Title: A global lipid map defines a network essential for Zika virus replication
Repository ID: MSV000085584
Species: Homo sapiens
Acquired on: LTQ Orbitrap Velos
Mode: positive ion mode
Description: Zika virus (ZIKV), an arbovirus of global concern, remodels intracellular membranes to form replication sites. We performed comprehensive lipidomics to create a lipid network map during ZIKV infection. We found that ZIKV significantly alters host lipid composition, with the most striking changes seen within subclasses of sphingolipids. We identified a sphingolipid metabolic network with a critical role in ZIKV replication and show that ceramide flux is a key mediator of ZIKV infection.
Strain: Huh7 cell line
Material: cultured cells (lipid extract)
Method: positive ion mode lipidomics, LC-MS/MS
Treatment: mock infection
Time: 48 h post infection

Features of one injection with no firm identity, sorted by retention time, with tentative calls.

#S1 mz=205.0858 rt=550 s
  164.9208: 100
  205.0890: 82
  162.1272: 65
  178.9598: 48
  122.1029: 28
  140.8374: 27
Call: Likely inorganic or metal-containing ion. A better scan would help confirm this. Confidence 0.78.

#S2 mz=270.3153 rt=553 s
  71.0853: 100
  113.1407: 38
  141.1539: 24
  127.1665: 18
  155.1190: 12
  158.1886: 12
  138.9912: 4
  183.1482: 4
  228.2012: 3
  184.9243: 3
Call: The ion is C18H40N+.

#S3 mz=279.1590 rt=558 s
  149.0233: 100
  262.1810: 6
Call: C16H23O4+; most likely C16H22O4 as [M+H]+. No structure assigned. Likely class: Benzene and substituted derivatives. Confidence 0.79.
Peaks: 149.0233 C8H5O3+
Ranked candidates for C16H22O4 [M+H]+: Dibutyl phthalate, CCCCOC(=O)c1ccccc1C(=O)OCCCC: 0.29; Diisobutyl phthalate, CC(C)COC(=O)c1ccccc1C(=O)OCC(C)C: 0.07; Octyl hydrogen phthalate, CCCCCCCCOC(=O)c1ccccc1C(=O)O: 0.05; other: 0.59

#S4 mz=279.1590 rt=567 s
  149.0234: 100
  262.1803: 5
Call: [M+H]+ of C16H22O4; a weak lead is Dibutyl phthalate, CCCCOC(=O)c1ccccc1C(=O)OCCCC or something close to it. Likely class: Benzene and substituted derivatives. A better scan would help confirm this. Confidence 0.67.
Peaks: 149.0234 C8H5O3+
Ranked candidates for C16H22O4 [M+H]+: Dibutyl phthalate, CCCCOC(=O)c1ccccc1C(=O)OCCCC: 0.67; Diisobutyl phthalate, CC(C)COC(=O)c1ccccc1C(=O)OCC(C)C: 0.05; other: 0.28

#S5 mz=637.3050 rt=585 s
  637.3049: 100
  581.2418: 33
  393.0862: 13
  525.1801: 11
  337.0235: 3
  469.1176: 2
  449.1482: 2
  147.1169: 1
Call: Losses from the precursor: C4H8 to 581.2418. Tentative formulas, best first: C29H49O15+ 0.87. Top candidate: [M+H]+ of C29H48O15. Under C29H49O15+: fragments: 581.2418 C25H41O15+, 525.1801 C21H33O15+, 469.1176 C17H25O15+, 449.1482 C15H29O15+, 393.0862 C11H21O15+, 337.0235 C7H13O15+, 147.1169 C11H15+.

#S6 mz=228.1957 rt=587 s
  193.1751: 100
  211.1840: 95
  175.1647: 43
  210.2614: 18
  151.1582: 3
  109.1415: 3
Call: Ion formula probably C13H26NO2+. A better scan would help confirm this. Much of the strong signal is not assigned to this ion.

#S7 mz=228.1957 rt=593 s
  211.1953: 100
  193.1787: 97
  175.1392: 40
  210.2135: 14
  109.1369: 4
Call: The ion is C13H26NO2+. A better scan would help confirm this. Much of the strong signal is not assigned to this ion.

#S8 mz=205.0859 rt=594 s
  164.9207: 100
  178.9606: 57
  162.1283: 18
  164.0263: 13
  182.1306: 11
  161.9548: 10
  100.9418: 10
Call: Likely inorganic or metal-containing ion. Confidence 0.80.
